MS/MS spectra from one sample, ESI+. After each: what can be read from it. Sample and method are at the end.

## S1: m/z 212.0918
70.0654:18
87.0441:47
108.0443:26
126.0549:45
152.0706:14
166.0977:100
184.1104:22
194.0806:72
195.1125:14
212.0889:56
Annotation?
C10H14NO4+; most likely C10H13NO4 as [M+H]+. No structure assigned. Retention time: 0.4 min.
Possible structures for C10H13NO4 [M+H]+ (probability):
  4-[2-formyl-5-(hydroxymethyl)pyrrol-1-yl]butanoic acid, O=Cc1ccc(CO)n1CCCC(=O)O (14%)
  none of these (86%)
Annotated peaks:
  m/z 194.0806 C10H12NO3+ loss of H2O
  m/z 152.0706 C8H10NO2+ loss of C2H4O2
  m/z 126.0549 C6H8NO2+ loss of C4H6O2
  m/z 108.0443 C6H6NO+ loss of C4H8O3
  m/z 87.0441 C4H7O2+ loss of C6H7NO2
  m/z 70.0654 C4H8N+ loss of C6H6O4

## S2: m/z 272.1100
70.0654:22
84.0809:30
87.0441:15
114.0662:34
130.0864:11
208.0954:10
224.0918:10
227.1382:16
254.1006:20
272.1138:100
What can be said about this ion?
Losses from the precursor: H2O to 254.1006, CH2O2 + H2O to 208.0954. Fragments with one fitting formula: 130.0864 C6H12NO2+, 114.0662 C4H8N3O+, 87.0441 C4H7O2+, 84.0809 C5H10N+, 70.0654 C4H8N+. Often a marker: 84.0809 (lysine or pipecolate immonium), 70.0654 (proline immonium); isomers are possible. Retention time: 0.4 min.

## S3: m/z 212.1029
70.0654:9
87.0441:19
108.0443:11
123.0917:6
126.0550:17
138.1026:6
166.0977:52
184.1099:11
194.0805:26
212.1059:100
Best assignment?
Losses from the precursor: CH2O2 to 166.0977, C2H2O3 to 138.1026. Fragments with one fitting formula: 138.1026 C7H12N3+, 126.0550 C6H8NO2+, 123.0917 C7H11N2+, 108.0443 C6H6NO+, 87.0441 C4H7O2+, 70.0654 C4H8N+. Often a marker: 70.0654 (proline immonium); isomers are possible. Retention time: 0.4 min.

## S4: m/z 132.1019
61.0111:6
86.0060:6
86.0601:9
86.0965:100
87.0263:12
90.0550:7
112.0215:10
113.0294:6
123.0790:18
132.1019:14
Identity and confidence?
Tentatively Leucine, CC(C)CC(N)C(=O)O or a related isomer (C6H13NO2, [M+H]+). Retention time: 0.4 min.
Possible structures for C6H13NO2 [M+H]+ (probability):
  Leucine, CC(C)CC(N)C(=O)O (60%)
  Isoleucine, CCC(C)C(N)C(=O)O (8%)
  none of these (32%)
Annotated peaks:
  m/z 132.1019 precursor
  m/z 90.0550 C3H8NO2+ loss of C3H6
  m/z 86.0965 C5H12N+ loss of CH2O2
  m/z 86.0601 C4H8NO+ loss of C2H6O

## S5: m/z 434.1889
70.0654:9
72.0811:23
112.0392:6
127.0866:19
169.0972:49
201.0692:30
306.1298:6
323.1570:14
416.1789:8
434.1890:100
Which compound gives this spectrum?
C17H32N5O4S2+; most likely C17H31N5O4S2 as [M+H]+. No structure assigned. Likely class: Carboxylic acids and derivatives. Retention time: 0.4 min.
Annotated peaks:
  m/z 434.1890 precursor
  m/z 416.1789 C17H30N5O3S2+ loss of H2O
  m/z 323.1570 C12H27N4O2S2+ loss of C5H5NO2
  m/z 306.1298 C12H24N3O2S2+ loss of C5H8N2O2
  m/z 169.0972 C8H13N2O2+
  m/z 127.0866 C6H11N2O+
  m/z 112.0392 C5H6NO2+
  m/z 72.0811 C4H10N+
  m/z 70.0654 C4H8N+

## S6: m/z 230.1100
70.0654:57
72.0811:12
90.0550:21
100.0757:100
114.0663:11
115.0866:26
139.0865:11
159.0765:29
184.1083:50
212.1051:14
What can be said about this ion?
Fragments with one fitting formula: 115.0866 C5H11N2O+, 100.0757 C5H10NO+, 90.0550 C3H8NO2+, 72.0811 C4H10N+, 70.0654 C4H8N+. Often a marker: 70.0654 (proline immonium); isomers are possible. Retention time: 0.4 min.

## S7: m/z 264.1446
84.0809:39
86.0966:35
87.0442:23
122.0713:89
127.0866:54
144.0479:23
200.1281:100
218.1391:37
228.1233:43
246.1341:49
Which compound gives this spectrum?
Ion formula probably C11H22NO6+. Retention time: 0.4 min.
Possible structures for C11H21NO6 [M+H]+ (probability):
  CC(C)CC(NCC(=O)C(O)C(O)CO)C(=O)O (32%)
  none of these (68%)
Annotated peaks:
  m/z 246.1341 C11H20NO5+ loss of H2O
  m/z 228.1233 C11H18NO4+ loss of 2 H2O
  m/z 218.1391 C10H20NO4+ loss of CH2O2
  m/z 200.1281 C10H18NO3+ loss of CH2O2 + H2O
  m/z 87.0442 C4H7O2+ loss of C7H15NO4
  m/z 86.0966 C5H12N+ loss of C6H10O6
  m/z 84.0809 C5H10N+ loss of C6H12O6

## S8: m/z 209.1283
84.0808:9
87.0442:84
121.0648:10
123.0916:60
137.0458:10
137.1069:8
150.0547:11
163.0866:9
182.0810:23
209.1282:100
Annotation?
Ion formula probably C11H17N2O2+. Retention time: 0.4 min.
Annotated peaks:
  m/z 209.1282 precursor
  m/z 163.0866 C9H11N2O+ loss of C2H6O
  m/z 150.0547 C8H8NO2+ loss of C3H9N
  m/z 137.1069 C8H13N2+ loss of C3H4O2
  m/z 123.0916 C7H11N2+ loss of C4H6O2
  m/z 121.0648 C8H9O+ loss of C3H8N2O
  m/z 87.0442 C4H7O2+ loss of C7H10N2
  m/z 84.0808 C5H10N+ loss of C6H7NO2

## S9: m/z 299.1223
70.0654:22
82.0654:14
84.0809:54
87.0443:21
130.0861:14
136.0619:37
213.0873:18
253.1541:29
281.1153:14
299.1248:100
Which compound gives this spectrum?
Ion formula probably C13H19N2O6+. Another ion of the same compound would help confirm this. Retention time: 0.4 min.
Annotated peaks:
  m/z 299.1248 precursor
  m/z 213.0873 C9H13N2O4+ loss of C4H6O2
  m/z 130.0861 C6H12NO2+ loss of C7H7NO4
  m/z 87.0443 C4H7O2+
  m/z 84.0809 C5H10N+
  m/z 82.0654 C5H8N+
  m/z 70.0654 C4H8N+

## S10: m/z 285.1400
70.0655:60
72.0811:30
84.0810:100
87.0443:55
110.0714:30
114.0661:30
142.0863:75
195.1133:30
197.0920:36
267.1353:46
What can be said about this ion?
Fragments with one fitting formula: 142.0863 C7H12NO2+, 110.0714 C5H8N3+, 84.0810 C5H10N+, 72.0811 C4H10N+, 70.0655 C4H8N+. Often a marker: 110.0714 (histidine immonium), 84.0810 (lysine or pipecolate immonium), 70.0655 (proline immonium); isomers are possible. Retention time: 0.4 min.

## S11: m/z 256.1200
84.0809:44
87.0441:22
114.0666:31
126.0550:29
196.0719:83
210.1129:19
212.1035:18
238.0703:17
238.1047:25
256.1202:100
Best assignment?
Fragments with one fitting formula: 84.0809 C5H10N+. Often a marker: 84.0809 (lysine or pipecolate immonium); isomers are possible. Retention time: 0.4 min.

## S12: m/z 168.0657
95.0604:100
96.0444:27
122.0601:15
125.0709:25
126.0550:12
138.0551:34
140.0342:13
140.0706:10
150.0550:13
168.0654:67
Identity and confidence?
Ion formula probably C8H10NO3+. Retention time: 0.4 min.
Annotated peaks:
  m/z 168.0654 precursor
  m/z 150.0550 C8H8NO2+ loss of H2O
  m/z 140.0706 C7H10NO2+ loss of CO
  m/z 140.0342 C6H6NO3+ loss of C2H4
  m/z 138.0551 C7H8NO2+ loss of CH2O
  m/z 126.0550 C6H8NO2+ loss of C2H2O
  m/z 122.0601 C7H8NO+ loss of CH2O2
  m/z 96.0444 C5H6NO+ loss of C3H4O2

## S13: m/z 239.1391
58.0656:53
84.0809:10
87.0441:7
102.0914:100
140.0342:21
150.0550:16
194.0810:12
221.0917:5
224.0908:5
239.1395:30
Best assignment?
C12H19N2O3+; most likely C12H18N2O3 as [M+H]+. No structure assigned. This scan alone may not settle the call. Retention time: 0.4 min.
Annotated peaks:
  m/z 239.1395 precursor
  m/z 194.0810 C10H12NO3+ loss of C2H7N
  m/z 150.0550 C8H8NO2+ loss of C4H11NO
  m/z 140.0342 C6H6NO3+ loss of C6H13N
  m/z 102.0914 C5H12NO+ loss of C7H7NO2
  m/z 87.0441 C4H7O2+ loss of C8H12N2O
  m/z 84.0809 C5H10N+ loss of C7H9NO3
  m/z 58.0656 C3H8N+ loss of C9H11NO3

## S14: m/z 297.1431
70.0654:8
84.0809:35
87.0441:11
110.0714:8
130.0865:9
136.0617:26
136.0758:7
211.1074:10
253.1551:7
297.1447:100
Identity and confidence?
Ion formula probably C14H21N2O5+. Retention time: 0.4 min.
Annotated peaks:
  m/z 297.1447 precursor
  m/z 253.1551 C13H21N2O3+ loss of CO2
  m/z 211.1074 C10H15N2O3+ loss of C4H6O2
  m/z 136.0758 C8H10NO+ loss of C6H11NO4
  m/z 130.0865 C6H12NO2+ loss of C8H9NO3
  m/z 87.0441 C4H7O2+
  m/z 84.0809 C5H10N+
  m/z 70.0654 C4H8N+

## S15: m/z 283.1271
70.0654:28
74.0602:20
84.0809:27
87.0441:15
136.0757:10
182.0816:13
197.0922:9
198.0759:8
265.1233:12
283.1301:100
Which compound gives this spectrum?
Ion formula probably C13H19N2O5+. This scan alone may not settle the call. Retention time: 0.5 min.
Annotated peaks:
  m/z 283.1301 precursor
  m/z 198.0759 C9H12NO4+ loss of C4H7NO
  m/z 197.0922 C9H13N2O3+ loss of C4H6O2
  m/z 182.0816 C9H12NO3+ loss of C4H7NO2
  m/z 136.0757 C8H10NO+ loss of C5H9NO4
  m/z 87.0441 C4H7O2+ loss of C9H12N2O3
  m/z 84.0809 C5H10N+ loss of C8H9NO5
  m/z 74.0602 C3H8NO+
  m/z 70.0654 C4H8N+

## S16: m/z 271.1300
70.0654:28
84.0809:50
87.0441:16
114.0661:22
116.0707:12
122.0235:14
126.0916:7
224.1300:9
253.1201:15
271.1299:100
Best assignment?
Ion formula probably C13H15N6O+. Retention time: 0.5 min.
Annotated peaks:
  m/z 271.1299 precursor
  m/z 253.1201 C13H13N6+ loss of H2O
  m/z 126.0916 C7H12NO+ loss of C6H3N5
  m/z 114.0661 C4H8N3O+ loss of C9H7N3
  m/z 84.0809 C5H10N+ loss of C8H5N5O
  m/z 70.0654 C4H8N+

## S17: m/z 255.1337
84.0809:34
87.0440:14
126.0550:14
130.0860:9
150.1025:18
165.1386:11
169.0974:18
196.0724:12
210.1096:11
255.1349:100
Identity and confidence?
C12H19N2O4+; most likely C12H18N2O4 as [M+H]+. No structure assigned. Retention time: 0.5 min.
Possible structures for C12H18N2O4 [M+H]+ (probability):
  Pyridosine, Cc1cc(=O)c(O)cn1CCCCC(N)C(=O)O (14%)
  none of these (86%)
Annotated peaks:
  m/z 255.1349 precursor
  m/z 196.0724 C10H12O4+•
  m/z 169.0974 C8H13N2O2+ loss of C4H6O2
  m/z 165.1386 C10H17N2+ loss of C2H2O4
  m/z 130.0860 C6H12NO2+ loss of C6H7NO2
  m/z 126.0550 C6H8NO2+ loss of C6H11NO2
  m/z 87.0440 C4H7O2+ loss of C8H12N2O2
  m/z 84.0809 C5H10N+ loss of C7H9NO4

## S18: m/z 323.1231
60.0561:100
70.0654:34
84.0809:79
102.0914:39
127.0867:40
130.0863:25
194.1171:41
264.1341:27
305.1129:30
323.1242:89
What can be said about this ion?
Ion formula probably C15H19N2O6+. This scan alone may not settle the call. Retention time: 0.5 min.
Annotated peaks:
  m/z 323.1242 precursor
  m/z 305.1129 C15H17N2O5+ loss of H2O
  m/z 194.1171 C11H16NO2+ loss of C4H3NO4
  m/z 130.0863 C6H12NO2+ loss of C9H7NO4
  m/z 127.0867 C6H11N2O+ loss of C9H8O5
  m/z 102.0914 C5H12NO+
  m/z 84.0809 C5H10N+
  m/z 70.0654 C4H8N+

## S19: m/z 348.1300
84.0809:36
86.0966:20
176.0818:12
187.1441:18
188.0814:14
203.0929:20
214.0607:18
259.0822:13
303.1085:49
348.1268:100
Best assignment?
Losses from the precursor: CH3NO to 303.1085. Fragments with one fitting formula: 86.0966 C5H12N+, 84.0809 C5H10N+. Often a marker: 86.0966 (leucine or isoleucine immonium), 84.0809 (lysine or pipecolate immonium); isomers are possible. Retention time: 0.5 min.

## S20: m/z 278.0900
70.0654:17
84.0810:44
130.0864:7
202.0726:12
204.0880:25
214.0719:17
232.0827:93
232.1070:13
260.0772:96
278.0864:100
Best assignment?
Fragments with one fitting formula: 130.0864 C6H12NO2+, 84.0810 C5H10N+, 70.0654 C4H8N+. Often a marker: 84.0810 (lysine or pipecolate immonium), 70.0654 (proline immonium); isomers are possible. Retention time: 0.5 min.

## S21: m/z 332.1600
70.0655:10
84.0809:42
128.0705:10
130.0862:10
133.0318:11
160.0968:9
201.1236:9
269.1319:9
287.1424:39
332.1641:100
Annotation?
Fragments with one fitting formula: 160.0968 C7H14NO3+, 130.0862 C6H12NO2+, 128.0705 C6H10NO2+, 84.0809 C5H10N+, 70.0655 C4H8N+. Often a marker: 84.0809 (lysine or pipecolate immonium), 70.0655 (proline immonium); isomers are possible. Retention time: 0.5 min.

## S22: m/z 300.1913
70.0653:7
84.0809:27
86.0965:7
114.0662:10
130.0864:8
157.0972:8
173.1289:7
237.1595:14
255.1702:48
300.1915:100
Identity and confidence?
Ion formula probably C14H26N3O4+. This scan alone may not settle the call. Retention time: 0.5 min.
Annotated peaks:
  m/z 300.1915 precursor
  m/z 255.1702 C13H23N2O3+ loss of CH3NO
  m/z 237.1595 C13H21N2O2+ loss of CH5NO2
  m/z 173.1289 C8H17N2O2+ loss of C6H9NO2
  m/z 157.0972 C7H13N2O2+ loss of C7H13NO2
  m/z 130.0864 C6H12NO2+ loss of C8H14N2O2
  m/z 114.0662 C4H8N3O+ loss of C10H18O3
  m/z 86.0965 C5H12N+
  m/z 84.0809 C5H10N+
  m/z 70.0653 C4H8N+

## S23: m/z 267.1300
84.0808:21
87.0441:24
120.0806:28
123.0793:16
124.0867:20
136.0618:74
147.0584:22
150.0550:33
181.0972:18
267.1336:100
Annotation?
Fragments with one fitting formula: 136.0618 C5H6N5+, 87.0441 C4H7O2+, 84.0808 C5H10N+. Often a marker: 136.0618 (protonated adenine), 84.0808 (lysine or pipecolate immonium); isomers are possible. Retention time: 0.5 min.

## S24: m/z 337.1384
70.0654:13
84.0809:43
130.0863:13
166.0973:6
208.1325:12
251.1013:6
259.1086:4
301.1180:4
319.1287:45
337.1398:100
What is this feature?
Ion formula probably C16H21N2O6+. This spectrum alone may not be enough to confirm it. Retention time: 0.5 min.
Annotated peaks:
  m/z 337.1398 precursor
  m/z 319.1287 C16H19N2O5+ loss of H2O
  m/z 301.1180 C16H17N2O4+ loss of 2 H2O
  m/z 259.1086 C14H15N2O3+ loss of C2H6O3
  m/z 208.1325 C12H18NO2+ loss of C4H3NO4
  m/z 130.0863 C6H12NO2+
  m/z 84.0809 C5H10N+
  m/z 70.0654 C4H8N+

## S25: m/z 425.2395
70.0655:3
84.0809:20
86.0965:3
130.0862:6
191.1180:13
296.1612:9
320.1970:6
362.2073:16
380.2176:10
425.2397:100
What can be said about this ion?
C20H33N4O6+; most likely C20H32N4O6 as [M+H]+. No structure assigned. Retention time: 0.5 min.
Annotated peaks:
  m/z 425.2397 precursor
  m/z 380.2176 C19H30N3O5+ loss of CH3NO
  m/z 362.2073 C19H28N3O4+ loss of CH5NO2
  m/z 320.1970 C17H26N3O3+ loss of C3H7NO3
  m/z 296.1612 C14H22N3O4+ loss of C6H11NO2
  m/z 191.1180 C11H15N2O+
  m/z 130.0862 C6H12NO2+
  m/z 86.0965 C5H12N+
  m/z 84.0809 C5H10N+
  m/z 70.0655 C4H8N+

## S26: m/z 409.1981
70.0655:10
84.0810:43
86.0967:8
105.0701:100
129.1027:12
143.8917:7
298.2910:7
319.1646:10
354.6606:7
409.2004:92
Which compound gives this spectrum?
Fragments with one fitting formula: 129.1027 C6H13N2O+, 105.0701 C8H9+, 86.0967 C5H12N+, 84.0810 C5H10N+, 70.0655 C4H8N+. Often a marker: 84.0810 (lysine or pipecolate immonium); isomers are possible. Tentative formulas, best first: C21H25N6O3+ 0.27. Retention time: 0.5 min.

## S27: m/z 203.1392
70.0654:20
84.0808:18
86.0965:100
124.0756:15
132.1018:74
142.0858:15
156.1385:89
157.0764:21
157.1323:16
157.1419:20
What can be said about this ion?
C9H19N2O3+; most likely C9H18N2O3 as [M+H]+. No structure assigned. Retention time: 0.5 min.
Possible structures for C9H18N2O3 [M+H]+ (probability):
  Ala-Leu, CC(C)CC(NC(=O)C(C)N)C(=O)O (6%)
  2-(3-aminopropanoylamino)-3-methylpentanoic acid, CCC(C)C(NC(=O)CCN)C(=O)O (5%)
  Ala-Ile, CCC(C)C(NC(=O)C(C)N)C(=O)O (4%)
  none of these (85%)
Annotated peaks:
  m/z 142.0858 C7H12NO2+ loss of C2H7NO
  m/z 132.1018 C6H14NO2+ loss of C3H5NO
  m/z 124.0756 C7H10NO+ loss of C2H9NO2
  m/z 86.0965 C5H12N+ loss of C4H7NO3
  m/z 84.0808 C5H10N+ loss of C4H9NO3
  m/z 70.0654 C4H8N+ loss of C5H11NO3

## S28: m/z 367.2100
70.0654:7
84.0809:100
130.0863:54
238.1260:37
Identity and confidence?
Fragments with one fitting formula: 130.0863 C6H12NO2+, 84.0809 C5H10N+, 70.0654 C4H8N+. Often a marker: 84.0809 (lysine or pipecolate immonium); isomers are possible. Retention time: 0.5 min.

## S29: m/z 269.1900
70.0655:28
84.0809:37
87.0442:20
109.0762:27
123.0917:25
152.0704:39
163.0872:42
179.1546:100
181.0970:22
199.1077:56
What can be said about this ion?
Unassigned. Retention time: 0.5 min.

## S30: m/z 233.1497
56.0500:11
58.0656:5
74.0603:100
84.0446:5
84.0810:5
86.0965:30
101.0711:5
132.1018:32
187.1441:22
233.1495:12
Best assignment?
C10H21N2O4+; most likely C10H20N2O4 as [M+H]+. No structure assigned. Retention time: 0.5 min.
Possible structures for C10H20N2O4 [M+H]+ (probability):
  Threonylleucine, CC(C)CC(NC(=O)C(N)C(C)O)C(=O)O (30%)
  Thr-Ile, CCC(C)C(NC(=O)C(N)C(C)O)C(=O)O (10%)
  none of these (60%)
Annotated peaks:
  m/z 233.1495 precursor
  m/z 187.1441 C9H19N2O2+ loss of CH2O2
  m/z 132.1018 C6H14NO2+ loss of C4H7NO2
  m/z 101.0711 C4H9N2O+ loss of C6H12O3
  m/z 86.0965 C5H12N+ loss of C5H9NO4
  m/z 84.0810 C5H10N+ loss of C5H11NO4
  m/z 84.0446 C4H6NO+ loss of C6H15NO3
  m/z 74.0603 C3H8NO+ loss of C7H13NO3
  m/z 58.0656 C3H8N+ loss of C7H13NO4
  m/z 56.0500 C3H6N+ loss of C7H15NO4

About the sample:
Organism: Mus musculus
Mass spectrometer: Q Exactive
Study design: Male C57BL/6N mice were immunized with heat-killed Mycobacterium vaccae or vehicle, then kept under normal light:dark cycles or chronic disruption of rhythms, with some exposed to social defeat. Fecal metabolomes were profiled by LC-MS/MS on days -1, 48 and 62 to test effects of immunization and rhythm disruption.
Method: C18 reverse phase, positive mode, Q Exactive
Strain: C57BL/6N
Latitude and longitude as deposited: 40.10 N, 107.25 W
Setting: chronic disruption of rhythms
Social defeat: SD
Time: day 48
Material: feces
Treatment: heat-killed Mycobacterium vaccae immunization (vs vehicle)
Dataset: ONR Primary - Stool
Tags: GNPS, stool, sleep, metabolomics
Repository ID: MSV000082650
